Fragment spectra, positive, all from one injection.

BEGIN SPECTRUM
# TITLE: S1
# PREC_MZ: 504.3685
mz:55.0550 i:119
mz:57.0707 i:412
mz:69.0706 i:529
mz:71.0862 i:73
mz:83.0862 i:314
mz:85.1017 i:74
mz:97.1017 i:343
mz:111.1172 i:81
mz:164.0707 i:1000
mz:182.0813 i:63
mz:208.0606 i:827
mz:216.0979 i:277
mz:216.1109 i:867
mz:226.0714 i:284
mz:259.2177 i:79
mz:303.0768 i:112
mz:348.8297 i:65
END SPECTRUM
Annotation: Tentative composition C30H50NO5+. (p = 0.61).
Peak assignments: 55.0550 C4H7+; 57.0707 C4H9+; 69.0706 C5H9+; 71.0862 C5H11+; 83.0862 C6H11+; 85.1017 C6H13+; 97.1017 C7H13+; 111.1172 C8H15+; 164.0707 C9H10NO2+; 182.0813 C9H12NO3+; 208.0606 C10H10NO4+; 226.0714 C10H12NO5+

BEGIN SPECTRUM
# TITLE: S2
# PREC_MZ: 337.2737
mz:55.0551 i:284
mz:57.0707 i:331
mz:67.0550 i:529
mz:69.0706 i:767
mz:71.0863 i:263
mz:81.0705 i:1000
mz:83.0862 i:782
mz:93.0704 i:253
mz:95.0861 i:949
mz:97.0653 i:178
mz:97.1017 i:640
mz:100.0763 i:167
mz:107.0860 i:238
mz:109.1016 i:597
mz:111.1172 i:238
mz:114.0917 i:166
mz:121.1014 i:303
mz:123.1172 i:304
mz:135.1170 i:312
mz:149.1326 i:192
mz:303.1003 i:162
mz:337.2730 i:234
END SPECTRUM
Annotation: Tentatively the lipid MG 18:2 (C21H38O4, [M+H-H2O]+). (p = 0.69).
Peak assignments: 55.0551 C4H7+; 57.0707 C4H9+; 67.0550 C5H7+; 69.0706 C5H9+; 71.0863 C5H11+; 81.0705 C6H9+; 83.0862 C6H11+; 93.0704 C7H9+; 95.0861 C7H11+; 97.0653 C6H9O+; 97.1017 C7H13+; 107.0860 C8H11+; 109.1016 C8H13+; 111.1172 C8H15+; 149.1326 C11H17+; 337.2730 C21H37O3+ precursor

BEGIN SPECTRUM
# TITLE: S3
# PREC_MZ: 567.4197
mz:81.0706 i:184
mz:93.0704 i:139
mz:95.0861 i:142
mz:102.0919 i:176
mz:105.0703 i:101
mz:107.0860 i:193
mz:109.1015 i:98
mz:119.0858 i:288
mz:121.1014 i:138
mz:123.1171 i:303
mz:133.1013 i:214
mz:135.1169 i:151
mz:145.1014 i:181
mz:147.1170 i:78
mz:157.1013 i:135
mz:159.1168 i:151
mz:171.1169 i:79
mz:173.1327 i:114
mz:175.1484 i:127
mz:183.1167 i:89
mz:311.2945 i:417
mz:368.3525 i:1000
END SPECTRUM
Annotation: C40H55O2+; most likely C40H54O2 as [M+H]+. No structure assigned. Likely class: Prenol lipids. (p = 0.81).
Peak assignments: 81.0706 C6H9+; 93.0704 C7H9+; 95.0861 C7H11+; 105.0703 C8H9+; 107.0860 C8H11+; 109.1015 C8H13+; 119.0858 C9H11+; 133.1013 C10H13+; 145.1014 C11H13+; 147.1170 C11H15+; 157.1013 C12H13+; 159.1168 C12H15+; 171.1169 C13H15+; 173.1327 C13H17+; 175.1484 C13H19+

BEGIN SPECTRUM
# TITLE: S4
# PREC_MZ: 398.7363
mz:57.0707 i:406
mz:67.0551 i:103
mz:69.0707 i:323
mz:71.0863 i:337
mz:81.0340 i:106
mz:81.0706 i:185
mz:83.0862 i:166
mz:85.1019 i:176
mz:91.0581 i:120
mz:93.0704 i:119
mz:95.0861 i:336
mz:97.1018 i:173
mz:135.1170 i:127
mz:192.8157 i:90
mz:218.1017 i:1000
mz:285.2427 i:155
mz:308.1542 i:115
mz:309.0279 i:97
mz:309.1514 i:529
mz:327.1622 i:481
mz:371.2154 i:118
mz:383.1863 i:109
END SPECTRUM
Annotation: Low-mass fragments fit 97.1018 C7H13+, 95.0861 C7H11+, 93.0704 C7H9+, 85.1019 C6H13+, 83.0862 C6H11+, 81.0706 C6H9+, 81.0340 C5H5O+, 71.0863 C5H11+, 69.0707 C5H9+, 67.0551 C5H7+. No confident formula. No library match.

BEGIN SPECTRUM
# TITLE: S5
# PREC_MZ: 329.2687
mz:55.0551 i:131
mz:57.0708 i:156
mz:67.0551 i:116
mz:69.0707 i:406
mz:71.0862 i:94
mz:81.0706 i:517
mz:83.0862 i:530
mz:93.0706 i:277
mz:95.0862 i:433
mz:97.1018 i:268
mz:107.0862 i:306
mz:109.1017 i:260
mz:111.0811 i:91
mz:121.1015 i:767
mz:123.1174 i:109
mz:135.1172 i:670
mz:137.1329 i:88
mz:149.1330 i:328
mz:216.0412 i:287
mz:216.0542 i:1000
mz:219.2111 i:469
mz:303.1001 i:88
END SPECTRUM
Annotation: Ion formula C19H37O4+; adduct and structure open. Likely class: Glycerolipids. (p = 1.00).
Peak assignments: 55.0551 C4H7+; 57.0708 C4H9+; 67.0551 C5H7+; 69.0707 C5H9+; 71.0862 C5H11+; 81.0706 C6H9+; 83.0862 C6H11+; 93.0706 C7H9+; 95.0862 C7H11+; 97.1018 C7H13+; 107.0862 C8H11+; 109.1017 C8H13+; 111.0811 C7H11O+; 137.1329 C10H17+; 149.1330 C11H17+; 219.2111 C16H27+

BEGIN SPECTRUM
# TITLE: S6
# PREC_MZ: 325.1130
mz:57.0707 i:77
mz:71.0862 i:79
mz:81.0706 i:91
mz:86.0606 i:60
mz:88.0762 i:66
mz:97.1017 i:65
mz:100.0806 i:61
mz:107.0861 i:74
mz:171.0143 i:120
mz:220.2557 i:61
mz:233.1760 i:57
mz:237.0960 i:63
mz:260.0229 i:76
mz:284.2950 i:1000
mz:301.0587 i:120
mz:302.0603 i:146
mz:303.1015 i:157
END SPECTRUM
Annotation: Low-mass fragments fit 107.0861 C8H11+, 97.1017 C7H13+, 88.0762 C4H10NO+, 86.0606 C4H8NO+, 81.0706 C6H9+, 71.0862 C5H11+. No confident formula. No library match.

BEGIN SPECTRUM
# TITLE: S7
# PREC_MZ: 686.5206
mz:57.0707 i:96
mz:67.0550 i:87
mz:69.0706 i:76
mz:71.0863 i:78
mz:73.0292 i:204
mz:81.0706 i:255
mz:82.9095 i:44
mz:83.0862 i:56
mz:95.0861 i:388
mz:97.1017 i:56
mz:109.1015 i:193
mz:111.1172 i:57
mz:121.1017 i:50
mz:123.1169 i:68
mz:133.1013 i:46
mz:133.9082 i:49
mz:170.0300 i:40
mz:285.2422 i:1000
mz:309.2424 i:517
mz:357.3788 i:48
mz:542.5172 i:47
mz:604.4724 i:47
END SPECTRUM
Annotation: Low-mass fragments fit 111.1172 C8H15+, 109.1015 C8H13+, 97.1017 C7H13+, 95.0861 C7H11+, 83.0862 C6H11+, 81.0706 C6H9+, 73.0292 C3H5O2+, 71.0863 C5H11+, 69.0706 C5H9+, 67.0550 C5H7+. No confident formula. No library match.

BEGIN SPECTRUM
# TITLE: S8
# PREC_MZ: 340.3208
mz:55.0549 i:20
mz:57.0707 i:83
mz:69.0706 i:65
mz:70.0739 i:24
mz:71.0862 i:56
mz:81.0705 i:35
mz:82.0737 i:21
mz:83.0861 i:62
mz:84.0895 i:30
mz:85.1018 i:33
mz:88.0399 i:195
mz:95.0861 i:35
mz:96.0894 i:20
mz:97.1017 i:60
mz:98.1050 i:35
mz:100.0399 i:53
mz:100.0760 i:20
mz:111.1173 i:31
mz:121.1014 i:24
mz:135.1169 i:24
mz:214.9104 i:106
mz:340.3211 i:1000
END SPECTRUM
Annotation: Tentative composition C21H42NO2+. (p = 0.60).
Peak assignments: 55.0549 C4H7+; 57.0707 C4H9+; 69.0706 C5H9+; 71.0862 C5H11+; 81.0705 C6H9+; 83.0861 C6H11+; 85.1018 C6H13+; 88.0399 C3H6NO2+; 95.0861 C7H11+; 97.1017 C7H13+; 100.0399 C4H6NO2+; 100.0760 C5H10NO+; 111.1173 C8H15+; 340.3211 C21H42NO2+ precursor

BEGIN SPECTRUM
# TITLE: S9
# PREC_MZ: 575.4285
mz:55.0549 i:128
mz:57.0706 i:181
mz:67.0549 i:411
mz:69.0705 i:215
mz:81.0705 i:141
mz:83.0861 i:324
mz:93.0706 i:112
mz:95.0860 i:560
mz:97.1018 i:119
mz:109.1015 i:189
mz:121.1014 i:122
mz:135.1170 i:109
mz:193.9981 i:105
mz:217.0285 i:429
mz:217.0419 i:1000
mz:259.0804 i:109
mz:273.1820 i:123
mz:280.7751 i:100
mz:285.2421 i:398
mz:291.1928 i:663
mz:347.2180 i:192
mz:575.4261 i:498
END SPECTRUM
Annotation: Low-mass fragments fit 109.1015 C8H13+, 97.1018 C7H13+, 95.0860 C7H11+, 93.0706 C7H9+, 83.0861 C6H11+, 81.0705 C6H9+, 69.0705 C5H9+, 67.0549 C5H7+, 57.0706 C4H9+, 55.0549 C4H7+. No confident formula. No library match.

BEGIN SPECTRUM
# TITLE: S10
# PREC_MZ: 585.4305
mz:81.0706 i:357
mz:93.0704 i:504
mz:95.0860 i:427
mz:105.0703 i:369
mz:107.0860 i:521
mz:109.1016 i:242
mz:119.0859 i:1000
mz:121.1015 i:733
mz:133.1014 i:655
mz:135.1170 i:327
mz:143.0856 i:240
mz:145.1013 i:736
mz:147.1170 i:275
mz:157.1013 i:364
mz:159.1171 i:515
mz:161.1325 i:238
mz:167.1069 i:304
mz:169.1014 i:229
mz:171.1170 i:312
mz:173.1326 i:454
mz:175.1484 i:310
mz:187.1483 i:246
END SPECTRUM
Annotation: Tentatively Antheraxanthin, CC(C=CC=C(C)C=CC1=C(C)CC(O)CC1(C)C)=CC=CC=C(C)C=CC=C(C)C=CC12OC1(C)CC(O)CC2(C)C (C40H56O3, [M+H]+). Likely class: Prenol lipids. (p = 0.52).
Structure candidates for C40H56O3 [M+H]+, most likely first: Antheraxanthin, CC(C=CC=C(C)C=CC1=C(C)CC(O)CC1(C)C)=CC=CC=C(C)C=CC=C(C)C=CC12OC1(C)CC(O)CC2(C)C, p=52%; Flavoxanthin, CC(C=CC=C(C)C=CC1C(C)=CC(O)CC1(C)C)=CC=CC=C(C)C=CC=C(C)C1C=C2C(C)(C)CC(O)CC2(C)O1, p=14%; CC(C=CC=C(C)C=CC1C(C)=CC(O)CC1(C)C)=CC=CC=C(C)C=CC=C(C)C=CC1(O)C(C)=CC(O)CC1(C)C, p=7%; not listed, p=27%
Peak assignments: 81.0706 C6H9+; 93.0704 C7H9+; 95.0860 C7H11+; 105.0703 C8H9+; 107.0860 C8H11+; 109.1016 C8H13+; 119.0859 C9H11+; 133.1014 C10H13+; 143.0856 C11H11+; 145.1013 C11H13+; 147.1170 C11H15+; 157.1013 C12H13+; 159.1171 C12H15+; 161.1325 C12H17+; 167.1069 C10H15O2+; 169.1014 C13H13+; 171.1170 C13H15+; 173.1326 C13H17+; 175.1484 C13H19+; 187.1483 C14H19+

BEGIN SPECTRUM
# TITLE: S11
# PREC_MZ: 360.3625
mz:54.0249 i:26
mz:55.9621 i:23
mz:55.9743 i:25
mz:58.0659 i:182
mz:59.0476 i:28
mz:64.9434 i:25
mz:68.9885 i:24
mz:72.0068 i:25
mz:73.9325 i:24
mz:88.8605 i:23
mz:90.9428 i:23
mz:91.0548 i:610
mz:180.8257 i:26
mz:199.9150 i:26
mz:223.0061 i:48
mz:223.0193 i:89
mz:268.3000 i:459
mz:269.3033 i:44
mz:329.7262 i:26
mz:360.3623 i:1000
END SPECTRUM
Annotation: Low-mass fragments fit 91.0548 C7H7+, 58.0659 C3H8N+. Possible markers: 91.0548 (benzyl or tropylium). No confident formula. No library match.

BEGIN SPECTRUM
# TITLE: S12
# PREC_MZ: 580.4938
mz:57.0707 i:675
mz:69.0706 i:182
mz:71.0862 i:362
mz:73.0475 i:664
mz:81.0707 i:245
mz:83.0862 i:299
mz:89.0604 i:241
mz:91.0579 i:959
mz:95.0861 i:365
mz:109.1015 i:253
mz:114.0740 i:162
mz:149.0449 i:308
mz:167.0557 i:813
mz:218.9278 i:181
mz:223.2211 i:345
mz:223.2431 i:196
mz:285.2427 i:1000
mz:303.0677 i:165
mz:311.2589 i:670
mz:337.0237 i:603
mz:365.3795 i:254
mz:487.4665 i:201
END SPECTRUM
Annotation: Tentative composition C35H66NO5+.

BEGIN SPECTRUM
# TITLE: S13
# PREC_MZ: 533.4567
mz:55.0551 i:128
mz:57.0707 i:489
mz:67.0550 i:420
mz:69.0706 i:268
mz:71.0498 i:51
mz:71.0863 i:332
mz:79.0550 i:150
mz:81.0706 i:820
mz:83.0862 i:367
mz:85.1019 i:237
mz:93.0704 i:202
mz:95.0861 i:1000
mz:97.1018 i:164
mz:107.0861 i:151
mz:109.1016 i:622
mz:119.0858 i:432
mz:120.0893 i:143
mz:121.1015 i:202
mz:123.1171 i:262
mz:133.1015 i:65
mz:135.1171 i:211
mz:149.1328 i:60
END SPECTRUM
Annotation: Tentative composition C34H61O4+. (p = 0.77).
Peak assignments: 55.0551 C4H7+; 57.0707 C4H9+; 67.0550 C5H7+; 69.0706 C5H9+; 71.0498 C4H7O+; 71.0863 C5H11+; 79.0550 C6H7+; 81.0706 C6H9+; 83.0862 C6H11+; 85.1019 C6H13+; 93.0704 C7H9+; 95.0861 C7H11+; 97.1018 C7H13+; 107.0861 C8H11+; 109.1016 C8H13+; 119.0858 C9H11+; 133.1015 C10H13+; 149.1328 C11H17+

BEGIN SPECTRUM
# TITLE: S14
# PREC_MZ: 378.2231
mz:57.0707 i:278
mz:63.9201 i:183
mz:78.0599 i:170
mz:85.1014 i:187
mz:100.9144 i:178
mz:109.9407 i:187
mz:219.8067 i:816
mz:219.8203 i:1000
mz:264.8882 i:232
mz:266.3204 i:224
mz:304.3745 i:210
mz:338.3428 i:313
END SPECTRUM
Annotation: Low-mass fragments fit 85.1014 C6H13+, 57.0707 C4H9+. No confident formula. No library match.

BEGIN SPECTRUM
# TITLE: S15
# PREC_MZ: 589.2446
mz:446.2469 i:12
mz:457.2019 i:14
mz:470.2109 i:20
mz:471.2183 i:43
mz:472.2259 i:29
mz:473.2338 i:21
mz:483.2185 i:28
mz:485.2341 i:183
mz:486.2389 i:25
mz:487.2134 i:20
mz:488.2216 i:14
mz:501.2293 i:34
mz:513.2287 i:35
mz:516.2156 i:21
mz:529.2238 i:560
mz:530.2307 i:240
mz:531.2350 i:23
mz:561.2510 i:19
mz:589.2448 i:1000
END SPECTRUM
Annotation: Tentative composition C35H33N4O5+.

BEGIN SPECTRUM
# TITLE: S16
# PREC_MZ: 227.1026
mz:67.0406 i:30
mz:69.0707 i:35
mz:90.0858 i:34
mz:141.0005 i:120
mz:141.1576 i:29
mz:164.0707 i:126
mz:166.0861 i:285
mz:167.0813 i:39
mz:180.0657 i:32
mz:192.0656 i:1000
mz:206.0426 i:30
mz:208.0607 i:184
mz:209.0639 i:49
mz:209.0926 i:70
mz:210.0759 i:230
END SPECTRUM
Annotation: Tentative composition C10H15N2O4+. This spectrum alone may not be enough to confirm it.

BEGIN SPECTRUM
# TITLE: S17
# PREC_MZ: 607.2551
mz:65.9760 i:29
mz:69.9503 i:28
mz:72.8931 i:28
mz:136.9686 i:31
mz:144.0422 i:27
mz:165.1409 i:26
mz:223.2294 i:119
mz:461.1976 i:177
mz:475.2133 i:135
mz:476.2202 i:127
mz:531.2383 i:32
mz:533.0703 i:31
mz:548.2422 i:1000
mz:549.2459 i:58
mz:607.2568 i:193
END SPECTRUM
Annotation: Tentative composition C35H35N4O6+.

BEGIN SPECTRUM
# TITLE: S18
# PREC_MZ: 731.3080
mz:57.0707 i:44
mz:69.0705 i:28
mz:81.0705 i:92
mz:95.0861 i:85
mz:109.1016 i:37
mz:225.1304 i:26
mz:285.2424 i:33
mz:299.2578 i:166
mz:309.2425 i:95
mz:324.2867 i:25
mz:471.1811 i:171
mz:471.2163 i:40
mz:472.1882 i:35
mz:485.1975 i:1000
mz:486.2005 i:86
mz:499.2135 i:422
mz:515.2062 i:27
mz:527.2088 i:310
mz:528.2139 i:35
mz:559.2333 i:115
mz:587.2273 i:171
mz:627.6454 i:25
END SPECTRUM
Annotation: Low-mass fragments fit 95.0861 C7H11+, 81.0705 C6H9+. No confident formula. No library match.

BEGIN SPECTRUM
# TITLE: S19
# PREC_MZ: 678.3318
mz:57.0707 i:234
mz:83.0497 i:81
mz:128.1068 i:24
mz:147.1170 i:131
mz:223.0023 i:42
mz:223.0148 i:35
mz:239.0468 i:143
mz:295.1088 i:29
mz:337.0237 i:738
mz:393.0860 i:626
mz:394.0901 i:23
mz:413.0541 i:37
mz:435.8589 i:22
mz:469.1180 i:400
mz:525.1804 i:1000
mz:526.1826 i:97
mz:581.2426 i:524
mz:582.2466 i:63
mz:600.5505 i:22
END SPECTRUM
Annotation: Low-mass fragments fit 83.0497 C5H7O+, 57.0707 C4H9+. No confident formula. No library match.

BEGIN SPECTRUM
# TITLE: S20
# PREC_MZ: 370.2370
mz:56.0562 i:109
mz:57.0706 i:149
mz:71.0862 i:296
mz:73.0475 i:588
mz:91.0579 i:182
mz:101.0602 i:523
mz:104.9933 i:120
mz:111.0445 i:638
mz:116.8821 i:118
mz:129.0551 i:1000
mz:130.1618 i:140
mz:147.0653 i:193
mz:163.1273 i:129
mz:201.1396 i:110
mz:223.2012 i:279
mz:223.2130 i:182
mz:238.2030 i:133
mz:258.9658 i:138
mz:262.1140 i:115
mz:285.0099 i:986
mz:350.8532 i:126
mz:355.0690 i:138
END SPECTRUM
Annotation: Low-mass fragments fit 129.0551 C6H9O3+, 111.0445 C6H7O2+, 101.0602 C5H9O2+, 71.0862 C5H11+, 57.0706 C4H9+. No confident formula. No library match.

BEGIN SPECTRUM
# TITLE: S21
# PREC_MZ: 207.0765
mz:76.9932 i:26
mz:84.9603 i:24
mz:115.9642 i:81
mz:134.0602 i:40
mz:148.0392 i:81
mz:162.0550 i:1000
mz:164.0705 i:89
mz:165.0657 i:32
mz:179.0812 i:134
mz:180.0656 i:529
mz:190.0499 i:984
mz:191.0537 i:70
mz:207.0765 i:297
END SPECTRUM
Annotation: Tentative composition C10H11N2O3+. This spectrum alone may not be enough to confirm it. (p = 0.84).
Peak assignments: 134.0602 C8H8NO+ (C2H3NO2 lost); 148.0392 C8H6NO2+ (C2H5NO lost); 162.0550 C9H8NO2+ (CH3NO lost); 180.0656 C9H10NO3+ (HCN lost); 207.0765 C10H11N2O3+ precursor

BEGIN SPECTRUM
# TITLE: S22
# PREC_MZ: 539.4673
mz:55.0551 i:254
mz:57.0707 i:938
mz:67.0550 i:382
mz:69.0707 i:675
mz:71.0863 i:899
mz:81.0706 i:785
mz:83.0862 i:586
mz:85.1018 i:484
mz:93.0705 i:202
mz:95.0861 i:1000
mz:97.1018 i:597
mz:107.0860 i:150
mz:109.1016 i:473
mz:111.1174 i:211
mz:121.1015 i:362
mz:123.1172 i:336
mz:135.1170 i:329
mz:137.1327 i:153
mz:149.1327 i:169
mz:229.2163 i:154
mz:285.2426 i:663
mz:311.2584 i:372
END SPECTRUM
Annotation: Tentative composition C33H63O5+.
Peak assignments: 55.0551 C4H7+; 57.0707 C4H9+; 67.0550 C5H7+; 69.0707 C5H9+; 71.0863 C5H11+; 81.0706 C6H9+; 83.0862 C6H11+; 85.1018 C6H13+; 93.0705 C7H9+; 95.0861 C7H11+; 97.1018 C7H13+; 107.0860 C8H11+; 109.1016 C8H13+; 111.1174 C8H15+; 137.1327 C10H17+; 149.1327 C11H17+
